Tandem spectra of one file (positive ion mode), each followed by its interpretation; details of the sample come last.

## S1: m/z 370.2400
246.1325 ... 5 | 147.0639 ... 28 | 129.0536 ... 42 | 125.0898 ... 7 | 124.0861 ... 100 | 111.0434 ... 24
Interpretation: Small ions: 124.0861 C6H10N3+, 111.0434 C6H7O2+. No confident formula. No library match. Observed at 21.5 min.

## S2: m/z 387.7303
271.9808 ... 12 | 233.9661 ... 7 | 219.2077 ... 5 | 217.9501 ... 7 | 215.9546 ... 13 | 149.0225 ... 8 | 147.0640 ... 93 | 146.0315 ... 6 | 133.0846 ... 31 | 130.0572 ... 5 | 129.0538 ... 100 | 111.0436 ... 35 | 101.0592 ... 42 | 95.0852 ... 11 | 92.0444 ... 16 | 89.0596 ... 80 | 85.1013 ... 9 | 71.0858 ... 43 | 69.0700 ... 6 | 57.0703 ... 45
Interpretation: Small ions: 129.0538 C6H9O3+, 111.0436 C6H7O2+, 101.0592 C5H9O2+, 95.0852 C7H11+, 89.0596 C4H9O2+, 85.1013 C6H13+, 71.0858 C5H11+, 69.0700 C5H9+. Commonly read as 89.0596 (polyethylene glycol unit), though other structures fit. No confident formula. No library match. Observed at 21.5 min.

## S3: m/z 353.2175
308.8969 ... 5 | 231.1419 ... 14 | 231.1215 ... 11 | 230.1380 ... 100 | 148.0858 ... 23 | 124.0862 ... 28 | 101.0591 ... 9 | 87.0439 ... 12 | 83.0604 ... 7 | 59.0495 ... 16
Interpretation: Small ions: 148.0858 C8H10N3+, 124.0862 C6H10N3+, 101.0591 C5H9O2+, 87.0439 C4H7O2+, 83.0604 C4H7N2+, 59.0495 C3H7O+. No confident formula. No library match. Observed at 21.5 min.

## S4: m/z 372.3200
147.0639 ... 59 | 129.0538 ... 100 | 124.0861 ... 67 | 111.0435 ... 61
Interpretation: Small ions: 129.0538 C6H9O3+, 124.0861 C6H10N3+, 111.0435 C6H7O2+. Candidate ion formulas, none certain: C20H42N3O3+ 0.16. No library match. Observed at 21.6 min.

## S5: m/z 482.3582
184.0718 ... 18 (C5H15NO4P+) | 124.9994 ... 6 (C2H6O4P+) | 104.1066 ... 100 (C5H14NO+) | 101.0592 ... 14 (C5H9O2+) | 86.0963 ... 16 (C5H12N+)
Interpretation: Likely the lipid LPC O-16:0 (C24H52NO6P, [M+H]+). Estimated probability 0.82. Observed at 21.7 min.

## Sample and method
Source: Theonella swinhoei
Mass spectrometer: Q Exactive
Study design: Extracts of the marine sponge Theonella swinhoei (yellow chemotype) were compared with extracts of Entotheonella-enriched cell fractions obtained by differential centrifugation. The aim was to show which sponge natural products are associated with the Entotheonella symbiont.
Strain: yellow chemotype
Material: whole sponge extract
Project: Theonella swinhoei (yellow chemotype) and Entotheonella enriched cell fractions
